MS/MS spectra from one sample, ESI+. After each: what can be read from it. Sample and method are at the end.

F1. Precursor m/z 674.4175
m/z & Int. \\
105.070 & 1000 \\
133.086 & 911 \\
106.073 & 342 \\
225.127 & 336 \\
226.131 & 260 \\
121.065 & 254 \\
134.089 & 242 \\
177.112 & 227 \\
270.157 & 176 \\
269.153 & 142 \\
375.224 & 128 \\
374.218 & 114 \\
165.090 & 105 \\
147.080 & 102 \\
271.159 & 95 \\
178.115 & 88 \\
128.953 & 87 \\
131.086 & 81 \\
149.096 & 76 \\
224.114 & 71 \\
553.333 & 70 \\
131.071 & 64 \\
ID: Fragments with one fitting formula: 149.096 C10H13O+, 133.086 C6H13O3+, 131.086 C10H11+, 121.065 C8H9O+, 105.070 C8H9+. Possible markers: 133.086 (polyethylene glycol unit). Eluted at 14.0 min.

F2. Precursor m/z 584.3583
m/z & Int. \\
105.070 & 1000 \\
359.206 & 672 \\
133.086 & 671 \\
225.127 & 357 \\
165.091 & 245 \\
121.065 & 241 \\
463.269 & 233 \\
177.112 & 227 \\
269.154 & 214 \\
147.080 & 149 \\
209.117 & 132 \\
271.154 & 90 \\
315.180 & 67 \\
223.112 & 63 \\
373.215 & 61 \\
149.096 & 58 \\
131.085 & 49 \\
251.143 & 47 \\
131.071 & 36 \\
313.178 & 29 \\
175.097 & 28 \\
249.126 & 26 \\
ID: Tentative formulas, best first: C34H50NO7+ (95% of fragment height). If C34H50NO7+: peaks explained: 463.269 C26H39O7+, 359.206 C18H31O7+, 315.180 C16H27O6+, 271.154 C14H23O5+, 269.154 C18H21O2+, 251.143 C18H19O+, 225.127 C16H17O+, 223.112 C16H15O+, 209.117 C12H17O3+, 165.091 C10H13O2+, 149.096 C10H13O+, 147.080 C10H11O+, 131.085 C10H11+, 121.065 C8H9O+, 105.070 C8H9+. Eluted at 14.3 min.

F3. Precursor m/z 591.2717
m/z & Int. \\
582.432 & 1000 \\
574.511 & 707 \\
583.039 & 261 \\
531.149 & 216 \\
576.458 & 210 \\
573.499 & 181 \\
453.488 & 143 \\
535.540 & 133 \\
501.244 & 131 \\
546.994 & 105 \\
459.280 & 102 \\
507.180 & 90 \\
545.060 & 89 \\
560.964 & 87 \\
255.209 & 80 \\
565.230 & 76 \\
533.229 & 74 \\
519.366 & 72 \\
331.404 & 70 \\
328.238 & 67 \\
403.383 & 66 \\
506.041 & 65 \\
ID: Tentative composition C36H40NaO6+. Another ion of the same compound would help confirm this. Eluted at 14.4 min.

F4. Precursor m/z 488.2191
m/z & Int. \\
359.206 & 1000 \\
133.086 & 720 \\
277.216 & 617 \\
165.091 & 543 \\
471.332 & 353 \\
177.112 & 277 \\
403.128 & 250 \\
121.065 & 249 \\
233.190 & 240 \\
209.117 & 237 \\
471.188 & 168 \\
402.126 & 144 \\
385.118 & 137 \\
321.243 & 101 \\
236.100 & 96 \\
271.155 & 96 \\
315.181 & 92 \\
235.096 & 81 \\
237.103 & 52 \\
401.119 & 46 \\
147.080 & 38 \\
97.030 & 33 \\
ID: Fragments with one fitting formula: 133.086 C6H13O3+, 121.065 C8H9O+. Possible markers: 133.086 (polyethylene glycol unit). Eluted at 14.5 min.

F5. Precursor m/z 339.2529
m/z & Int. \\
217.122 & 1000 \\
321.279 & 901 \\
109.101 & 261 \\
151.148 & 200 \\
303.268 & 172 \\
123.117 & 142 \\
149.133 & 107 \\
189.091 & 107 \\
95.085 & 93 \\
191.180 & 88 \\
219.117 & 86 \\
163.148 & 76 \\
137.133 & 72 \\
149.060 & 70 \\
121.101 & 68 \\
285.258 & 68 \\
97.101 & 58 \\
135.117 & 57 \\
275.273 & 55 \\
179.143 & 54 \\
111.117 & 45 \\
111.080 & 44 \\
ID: Tentative composition C20H35O4+. Some main peaks are unassigned, so the spectrum may be mixed. Eluted at 15.7 min.

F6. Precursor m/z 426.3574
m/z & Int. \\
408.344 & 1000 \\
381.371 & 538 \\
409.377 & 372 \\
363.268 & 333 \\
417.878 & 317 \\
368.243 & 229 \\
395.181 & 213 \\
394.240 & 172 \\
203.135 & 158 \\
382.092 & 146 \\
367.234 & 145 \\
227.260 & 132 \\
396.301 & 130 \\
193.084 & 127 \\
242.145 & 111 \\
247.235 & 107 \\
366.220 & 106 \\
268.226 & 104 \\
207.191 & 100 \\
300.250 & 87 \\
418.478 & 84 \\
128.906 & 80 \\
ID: Tentative composition C25H48NO4+. Some main peaks are unassigned, so the spectrum may be mixed. Eluted at 15.8 min.

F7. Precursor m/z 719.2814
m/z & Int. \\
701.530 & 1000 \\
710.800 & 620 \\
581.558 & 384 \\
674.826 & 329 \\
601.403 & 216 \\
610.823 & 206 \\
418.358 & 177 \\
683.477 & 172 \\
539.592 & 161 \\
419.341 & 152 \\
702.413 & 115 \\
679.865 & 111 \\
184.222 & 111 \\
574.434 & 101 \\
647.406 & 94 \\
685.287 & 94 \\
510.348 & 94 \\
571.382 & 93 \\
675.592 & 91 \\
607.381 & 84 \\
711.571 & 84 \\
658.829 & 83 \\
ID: Tentative composition C38H43N2O12+. Another ion of the same compound would help confirm this. Some main peaks are unassigned, so the spectrum may be mixed. Eluted at 15.9 min.

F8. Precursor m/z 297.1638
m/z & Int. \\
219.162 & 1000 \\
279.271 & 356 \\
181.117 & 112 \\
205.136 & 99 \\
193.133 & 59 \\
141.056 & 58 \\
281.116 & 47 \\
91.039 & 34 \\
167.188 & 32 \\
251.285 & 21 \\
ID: Composition C23H21+; not identified further. A better scan would help confirm this. Some main peaks are unassigned, so the spectrum may be mixed. Eluted at 16.7 min.

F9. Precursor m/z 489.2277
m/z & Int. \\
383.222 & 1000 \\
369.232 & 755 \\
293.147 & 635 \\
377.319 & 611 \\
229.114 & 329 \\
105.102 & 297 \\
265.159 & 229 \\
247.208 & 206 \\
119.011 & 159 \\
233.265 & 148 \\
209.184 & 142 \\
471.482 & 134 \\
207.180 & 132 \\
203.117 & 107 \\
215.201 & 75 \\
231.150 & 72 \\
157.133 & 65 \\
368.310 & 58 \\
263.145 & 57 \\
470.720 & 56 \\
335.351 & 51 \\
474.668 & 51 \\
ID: Fragments with one fitting formula: 157.133 C8H17N2O+, 105.102 C4H13N2O+. Eluted at 17.2 min.

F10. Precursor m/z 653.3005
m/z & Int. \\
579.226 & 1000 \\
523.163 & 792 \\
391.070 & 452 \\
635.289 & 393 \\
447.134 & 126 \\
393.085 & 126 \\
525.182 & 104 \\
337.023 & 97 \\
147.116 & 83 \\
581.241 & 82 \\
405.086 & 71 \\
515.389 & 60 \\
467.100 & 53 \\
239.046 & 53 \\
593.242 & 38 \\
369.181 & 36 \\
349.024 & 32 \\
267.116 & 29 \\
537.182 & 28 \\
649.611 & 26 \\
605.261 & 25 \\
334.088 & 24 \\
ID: Precursor loses H2O to 635.289. Tentative formulas, best first: C29H49O16+ (88% of fragment height). Top candidate: [M+H]+ of C29H48O16. If C29H49O16+: fragment formulas: 635.289 C29H47O15+, 581.241 C25H41O15+, 579.226 C25H39O15+, 525.182 C21H33O15+, 523.163 C21H31O15+, 467.100 C17H23O15+, 447.134 C15H27O15+, 405.086 C12H21O15+, 393.085 C11H21O15+, 391.070 C11H19O15+, 337.023 C7H13O15+, 147.116 C11H15+. Eluted at 18.3 min.

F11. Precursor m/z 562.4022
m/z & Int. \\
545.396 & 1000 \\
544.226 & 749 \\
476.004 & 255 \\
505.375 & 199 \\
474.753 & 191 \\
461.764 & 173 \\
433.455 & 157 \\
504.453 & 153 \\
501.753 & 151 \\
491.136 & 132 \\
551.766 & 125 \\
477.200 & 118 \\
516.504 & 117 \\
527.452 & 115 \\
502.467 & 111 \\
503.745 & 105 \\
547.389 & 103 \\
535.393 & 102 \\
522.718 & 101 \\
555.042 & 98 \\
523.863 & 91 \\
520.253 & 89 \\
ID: Precursor loses HCN to 535.393. Eluted at 19.4 min.

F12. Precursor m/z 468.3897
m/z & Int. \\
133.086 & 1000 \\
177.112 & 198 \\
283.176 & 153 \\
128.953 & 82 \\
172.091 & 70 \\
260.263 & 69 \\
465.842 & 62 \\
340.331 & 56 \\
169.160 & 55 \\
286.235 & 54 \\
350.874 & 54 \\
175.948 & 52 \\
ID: Likely formula C24H50O7 ([M+NH4]+, ion C24H54NO7+). Class: Organooxygen compounds. A better scan would help confirm this. Eluted at 19.5 min.
Structure candidates for C24H50O7 [M+NH4]+, most likely first: Hexaethylene glycol monododecyl ether, CCCCCCCCCCCCOCCOCCOCCOCCOCCOCCO (44%); other (56%)
Fragment ions: 283.176: C12H27O7+ (loss of C12H27N)

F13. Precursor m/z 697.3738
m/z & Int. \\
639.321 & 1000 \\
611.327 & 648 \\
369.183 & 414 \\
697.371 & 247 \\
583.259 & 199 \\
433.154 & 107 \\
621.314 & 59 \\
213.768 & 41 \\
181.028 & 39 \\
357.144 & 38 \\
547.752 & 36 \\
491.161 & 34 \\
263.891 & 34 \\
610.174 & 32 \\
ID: No annotation. Eluted at 21.0 min.

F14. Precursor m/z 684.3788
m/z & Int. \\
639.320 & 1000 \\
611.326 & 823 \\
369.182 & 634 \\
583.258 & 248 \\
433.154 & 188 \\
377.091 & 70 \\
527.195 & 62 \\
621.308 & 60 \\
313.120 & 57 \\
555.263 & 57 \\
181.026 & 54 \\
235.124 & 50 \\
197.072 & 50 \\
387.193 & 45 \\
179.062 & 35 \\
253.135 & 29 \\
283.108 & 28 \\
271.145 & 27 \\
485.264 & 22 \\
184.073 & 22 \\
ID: Precursor loses C2H7N to 639.320. Tentative formulas, best first: C35H60NO8P2+ (100% of fragment height). Eluted at 21.1 min.

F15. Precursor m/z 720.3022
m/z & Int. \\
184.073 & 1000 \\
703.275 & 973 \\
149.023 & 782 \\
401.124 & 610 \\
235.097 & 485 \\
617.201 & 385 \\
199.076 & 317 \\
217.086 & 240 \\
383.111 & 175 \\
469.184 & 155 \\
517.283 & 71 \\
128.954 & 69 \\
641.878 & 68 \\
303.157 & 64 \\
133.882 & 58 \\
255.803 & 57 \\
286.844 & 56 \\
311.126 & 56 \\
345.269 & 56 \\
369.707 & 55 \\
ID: Precursor loses NH3 to 703.275. Tentative formulas, best first: C39H46NO12+ (82% of fragment height). Eluted at 21.8 min.

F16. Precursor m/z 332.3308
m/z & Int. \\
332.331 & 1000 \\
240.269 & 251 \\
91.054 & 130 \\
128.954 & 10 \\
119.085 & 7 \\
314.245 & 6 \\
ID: [M]+ of C23H42N; a weak lead is Benzyl-dimethyl-tetradecylammonium, CCCCCCCCCCCCCC[N+](C)(C)Cc1ccccc1 or something close to it. Class: Benzene and substituted derivatives. Eluted at 21.9 min.
Structure candidates for C23H42N [M]+, most likely first: Benzyl-dimethyl-tetradecylammonium, CCCCCCCCCCCCCC[N+](C)(C)Cc1ccccc1 (60%); benzyl-(2-ethyldodecyl)-dimethylazanium, CCCCCCCCCCC(CC)C[N+](C)(C)Cc1ccccc1 (4%); other (36%)
Fragment ions: 332.331: C23H42N+ (precursor); 240.269: C16H34N+ (loss of C7H8); 91.054: C7H7+

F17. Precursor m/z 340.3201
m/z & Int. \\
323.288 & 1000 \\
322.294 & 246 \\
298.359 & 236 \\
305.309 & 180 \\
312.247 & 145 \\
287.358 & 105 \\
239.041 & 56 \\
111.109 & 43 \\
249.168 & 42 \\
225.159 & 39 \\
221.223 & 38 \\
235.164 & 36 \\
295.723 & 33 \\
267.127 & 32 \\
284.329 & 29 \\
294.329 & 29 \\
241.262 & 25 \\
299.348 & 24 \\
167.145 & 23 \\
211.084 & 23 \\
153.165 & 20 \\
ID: Tentative composition C21H42NO2+. Some main peaks are unassigned, so the spectrum may be mixed. Eluted at 22.0 min.

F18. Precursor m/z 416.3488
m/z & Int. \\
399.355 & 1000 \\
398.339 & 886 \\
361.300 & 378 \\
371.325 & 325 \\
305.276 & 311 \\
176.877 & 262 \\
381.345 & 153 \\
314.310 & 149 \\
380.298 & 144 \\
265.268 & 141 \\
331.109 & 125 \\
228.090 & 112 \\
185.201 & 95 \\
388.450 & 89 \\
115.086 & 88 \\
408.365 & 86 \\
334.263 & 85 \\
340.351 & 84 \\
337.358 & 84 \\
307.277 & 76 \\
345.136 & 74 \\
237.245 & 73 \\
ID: Precursor loses H2O to 398.339. Fragments with one fitting formula: 115.086 C5H11N2O+. Eluted at 22.5 min.

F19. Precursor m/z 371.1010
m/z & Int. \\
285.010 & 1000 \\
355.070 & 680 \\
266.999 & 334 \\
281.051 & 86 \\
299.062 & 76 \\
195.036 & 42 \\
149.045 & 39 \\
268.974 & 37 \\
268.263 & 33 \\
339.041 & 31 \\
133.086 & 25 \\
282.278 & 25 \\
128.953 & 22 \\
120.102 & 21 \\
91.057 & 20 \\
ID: Reads as siloxane background ion. A better scan would help confirm this. Eluted at 22.6 min.

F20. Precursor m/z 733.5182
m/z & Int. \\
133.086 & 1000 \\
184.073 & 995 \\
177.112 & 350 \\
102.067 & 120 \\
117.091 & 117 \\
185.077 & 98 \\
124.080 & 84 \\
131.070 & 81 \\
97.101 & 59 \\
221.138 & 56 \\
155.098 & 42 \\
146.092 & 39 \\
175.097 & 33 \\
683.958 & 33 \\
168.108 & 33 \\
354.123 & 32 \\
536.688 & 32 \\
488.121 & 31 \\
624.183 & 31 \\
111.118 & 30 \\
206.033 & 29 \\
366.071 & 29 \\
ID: Fragments with one fitting formula: 133.086 C6H13O3+, 131.070 C6H11O3+, 97.101 C7H13+. Possible markers: 133.086 (polyethylene glycol unit). Eluted at 22.8 min.

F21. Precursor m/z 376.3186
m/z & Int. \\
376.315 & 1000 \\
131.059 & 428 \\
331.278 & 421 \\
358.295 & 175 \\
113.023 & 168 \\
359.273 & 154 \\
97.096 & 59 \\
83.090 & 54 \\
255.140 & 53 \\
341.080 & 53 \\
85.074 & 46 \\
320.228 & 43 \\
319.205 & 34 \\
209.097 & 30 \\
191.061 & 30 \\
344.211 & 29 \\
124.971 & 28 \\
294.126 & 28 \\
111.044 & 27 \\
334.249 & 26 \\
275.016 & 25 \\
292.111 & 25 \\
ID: Fragments with one fitting formula: 113.023 C5H5O3+, 111.044 C6H7O2+. Eluted at 24.1 min.

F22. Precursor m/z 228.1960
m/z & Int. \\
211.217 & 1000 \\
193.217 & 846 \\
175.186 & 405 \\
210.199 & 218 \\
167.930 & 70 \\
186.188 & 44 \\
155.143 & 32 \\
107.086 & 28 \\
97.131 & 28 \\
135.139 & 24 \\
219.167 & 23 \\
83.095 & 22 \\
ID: Tentative composition C13H26NO2+. A better scan would help confirm this. Some main peaks are unassigned, so the spectrum may be mixed. Eluted at 24.8 min.

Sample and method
Sample origin: Homo sapiens
Acquired on: LTQ Orbitrap Velos
Time: 48 h
Method: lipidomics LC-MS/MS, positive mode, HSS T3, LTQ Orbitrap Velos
Treatment: icMERS-CoV infection
Material: primary lung fibroblasts
Project: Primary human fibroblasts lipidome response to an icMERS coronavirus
